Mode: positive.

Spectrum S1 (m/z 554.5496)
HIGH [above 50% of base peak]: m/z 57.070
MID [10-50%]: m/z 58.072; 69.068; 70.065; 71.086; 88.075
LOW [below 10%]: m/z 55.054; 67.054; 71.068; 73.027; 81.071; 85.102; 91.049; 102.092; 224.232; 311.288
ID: Ion formula probably C35H72NO3+. Estimated probability 0.88. Retention 2.7 min.
Peaks: 55.054: C4H7+; 57.070: C4H9+; 67.054: C5H7+; 71.086: C5H11+; 73.027: C3H5O2+; 81.071: C6H9+; 85.102: C6H13+

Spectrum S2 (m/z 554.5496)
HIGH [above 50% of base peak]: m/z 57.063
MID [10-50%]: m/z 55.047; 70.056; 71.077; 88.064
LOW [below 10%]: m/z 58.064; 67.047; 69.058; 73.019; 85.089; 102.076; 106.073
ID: Ion formula probably C35H72NO3+. A better scan would help confirm this. Much of the strong signal is not assigned to this ion. Retention 2.7 min.

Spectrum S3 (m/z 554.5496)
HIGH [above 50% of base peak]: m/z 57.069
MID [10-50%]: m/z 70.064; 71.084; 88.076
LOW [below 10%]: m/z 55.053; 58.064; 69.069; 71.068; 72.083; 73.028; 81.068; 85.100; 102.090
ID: Ion formula probably C35H72NO3+. Estimated probability 0.88. Retention 2.8 min.
Peaks: 55.053: C4H7+; 57.069: C4H9+; 69.069: C5H9+; 71.084: C5H11+; 73.028: C3H5O2+; 85.100: C6H13+

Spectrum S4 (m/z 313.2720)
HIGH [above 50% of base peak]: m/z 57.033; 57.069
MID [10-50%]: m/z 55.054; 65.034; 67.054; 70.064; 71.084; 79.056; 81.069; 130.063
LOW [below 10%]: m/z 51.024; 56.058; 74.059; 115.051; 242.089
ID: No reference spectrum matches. Formula: undetermined. Fragments with one fitting formula: 79.056 C6H7+, 71.084 C5H11+, 70.064 C4H8N+, 57.069 C4H9+, 57.033 C3H5O+, 55.054 C4H7+, 51.024 C4H3+. Possible markers: 70.064 (proline immonium). Retention 2.8 min.

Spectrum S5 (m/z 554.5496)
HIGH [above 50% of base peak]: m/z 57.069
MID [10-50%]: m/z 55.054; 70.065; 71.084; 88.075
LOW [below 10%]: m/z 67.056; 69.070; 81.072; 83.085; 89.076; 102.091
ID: Ion formula probably C35H72NO3+. Estimated probability 0.88. Retention 2.8 min.
Peaks: 55.054: C4H7+; 57.069: C4H9+; 69.070: C5H9+; 71.084: C5H11+; 83.085: C6H11+

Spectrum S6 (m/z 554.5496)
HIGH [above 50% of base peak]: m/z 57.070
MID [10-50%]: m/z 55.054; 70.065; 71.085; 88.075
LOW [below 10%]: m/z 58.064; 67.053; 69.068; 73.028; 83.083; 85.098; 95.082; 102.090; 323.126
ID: Ion formula probably C35H72NO3+. Estimated probability 0.88. Retention 2.8 min.
Peaks: 55.054: C4H7+; 57.070: C4H9+; 67.053: C5H7+; 69.068: C5H9+; 71.085: C5H11+; 73.028: C3H5O2+

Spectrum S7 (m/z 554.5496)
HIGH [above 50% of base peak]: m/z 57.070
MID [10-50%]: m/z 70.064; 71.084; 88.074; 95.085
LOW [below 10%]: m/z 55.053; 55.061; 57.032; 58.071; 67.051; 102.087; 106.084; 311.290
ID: Ion formula probably C35H72NO3+. Estimated probability 0.88. Retention 2.8 min.
Peaks: 55.053: C4H7+; 57.070: C4H9+; 71.084: C5H11+; 95.085: C7H11+

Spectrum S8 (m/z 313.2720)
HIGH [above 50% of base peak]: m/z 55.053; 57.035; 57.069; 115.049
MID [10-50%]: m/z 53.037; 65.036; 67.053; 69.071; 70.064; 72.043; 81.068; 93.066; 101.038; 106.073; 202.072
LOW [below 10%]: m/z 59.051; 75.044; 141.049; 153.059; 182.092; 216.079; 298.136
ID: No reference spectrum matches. Formula: undetermined. Fragments with one fitting formula: 75.044 C3H7O2+, 72.043 C3H6NO+, 70.064 C4H8N+, 69.071 C5H9+, 59.051 C3H7O+, 57.069 C4H9+, 57.035 C3H5O+, 55.053 C4H7+. Possible markers: 70.064 (proline immonium). Retention 2.8 min.

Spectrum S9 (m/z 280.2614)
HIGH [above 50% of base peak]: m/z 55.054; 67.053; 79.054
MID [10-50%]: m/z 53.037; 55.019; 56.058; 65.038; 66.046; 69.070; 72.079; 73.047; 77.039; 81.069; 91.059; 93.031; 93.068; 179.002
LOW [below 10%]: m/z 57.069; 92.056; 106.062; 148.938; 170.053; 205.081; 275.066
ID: Ion formula probably C18H34NO+. Estimated probability 0.57. Retention 2.9 min.
Peaks: 53.037: C4H5+; 55.019: C3H3O+; 55.054: C4H7+; 57.069: C4H9+; 65.038: C5H5+; 67.053: C5H7+; 69.070: C5H9+; 77.039: C6H5+; 79.054: C6H7+; 81.069: C6H9+; 93.068: C7H9+

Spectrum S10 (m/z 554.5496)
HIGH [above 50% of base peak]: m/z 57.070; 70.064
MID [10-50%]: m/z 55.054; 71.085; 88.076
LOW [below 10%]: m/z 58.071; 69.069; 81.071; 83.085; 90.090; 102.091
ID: Ion formula probably C35H72NO3+. Estimated probability 0.88. Retention 2.9 min.
Peaks: 55.054: C4H7+; 57.070: C4H9+; 69.069: C5H9+; 71.085: C5H11+; 81.071: C6H9+; 83.085: C6H11+

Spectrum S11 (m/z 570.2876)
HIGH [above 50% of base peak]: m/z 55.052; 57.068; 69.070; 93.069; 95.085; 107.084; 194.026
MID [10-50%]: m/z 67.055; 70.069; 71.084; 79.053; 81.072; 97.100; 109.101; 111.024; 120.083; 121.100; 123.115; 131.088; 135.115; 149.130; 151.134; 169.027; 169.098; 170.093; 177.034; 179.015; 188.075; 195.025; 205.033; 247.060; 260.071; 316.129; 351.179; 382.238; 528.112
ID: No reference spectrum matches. Formula: undetermined. Fragments with one fitting formula: 109.101 C8H13+, 97.100 C7H13+, 95.085 C7H11+, 71.084 C5H11+, 69.070 C5H9+, 67.055 C5H7+, 57.068 C4H9+. Retention 2.9 min.

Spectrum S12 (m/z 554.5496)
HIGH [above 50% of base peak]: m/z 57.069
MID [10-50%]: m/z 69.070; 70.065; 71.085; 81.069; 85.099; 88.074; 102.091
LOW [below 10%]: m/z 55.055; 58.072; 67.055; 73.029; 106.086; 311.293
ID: Ion formula probably C35H72NO3+. Estimated probability 0.88. Retention 3.0 min.
Peaks: 55.055: C4H7+; 57.069: C4H9+; 67.055: C5H7+; 69.070: C5H9+; 71.085: C5H11+; 73.029: C3H5O2+; 81.069: C6H9+; 85.099: C6H13+; 311.293: C20H39O2+

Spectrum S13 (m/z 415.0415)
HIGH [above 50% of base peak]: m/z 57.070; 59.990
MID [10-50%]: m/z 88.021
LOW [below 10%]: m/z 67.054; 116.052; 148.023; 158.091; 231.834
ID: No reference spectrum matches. Ranked ion formulas (unconfirmed): C15H15N2O10S+ (82% of fragment height). Fragments with one fitting formula: 57.070 C4H9+. Retention 3.0 min.

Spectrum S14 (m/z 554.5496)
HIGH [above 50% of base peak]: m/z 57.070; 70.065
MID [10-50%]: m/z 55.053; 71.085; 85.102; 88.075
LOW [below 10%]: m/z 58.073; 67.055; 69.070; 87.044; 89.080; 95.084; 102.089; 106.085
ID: Ion formula probably C35H72NO3+. Estimated probability 0.88. Retention 3.0 min.
Peaks: 55.053: C4H7+; 57.070: C4H9+; 67.055: C5H7+; 69.070: C5H9+; 71.085: C5H11+; 85.102: C6H13+; 87.044: C4H7O2+; 95.084: C7H11+

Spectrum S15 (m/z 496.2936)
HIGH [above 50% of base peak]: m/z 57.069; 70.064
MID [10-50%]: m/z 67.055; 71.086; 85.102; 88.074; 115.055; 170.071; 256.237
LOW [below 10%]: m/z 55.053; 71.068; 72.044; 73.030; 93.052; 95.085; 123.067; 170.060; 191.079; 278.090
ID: Ion formula probably C28H44NNaO3P+. Another ion of the same compound would help confirm this. Estimated probability 0.78. Retention 3.0 min.
Peaks: 55.053: C4H7+; 57.069: C4H9+; 67.055: C5H7+; 70.064: C4H8N+; 71.086: C5H11+; 85.102: C6H13+; 95.085: C7H11+; 115.055: C9H7+; 191.079: C6H17NaO3P+

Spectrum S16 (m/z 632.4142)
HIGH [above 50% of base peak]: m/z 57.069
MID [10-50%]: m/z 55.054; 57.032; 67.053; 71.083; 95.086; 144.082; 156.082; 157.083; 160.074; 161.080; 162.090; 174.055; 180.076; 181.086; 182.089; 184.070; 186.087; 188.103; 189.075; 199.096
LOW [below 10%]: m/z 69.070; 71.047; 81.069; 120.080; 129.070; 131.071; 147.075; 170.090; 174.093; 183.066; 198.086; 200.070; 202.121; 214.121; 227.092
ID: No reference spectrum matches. Formula: undetermined. Fragments with one fitting formula: 147.075 C5H11N2O3+, 129.070 C10H9+, 95.086 C7H11+, 69.070 C5H9+, 57.069 C4H9+, 55.054 C4H7+. Retention 3.0 min.

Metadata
Sample origin: Antarctic bacteria
Acquired on: Agilent QTOF
Medium: ES
Treatment: lipopolysaccharide (LPS)
Title: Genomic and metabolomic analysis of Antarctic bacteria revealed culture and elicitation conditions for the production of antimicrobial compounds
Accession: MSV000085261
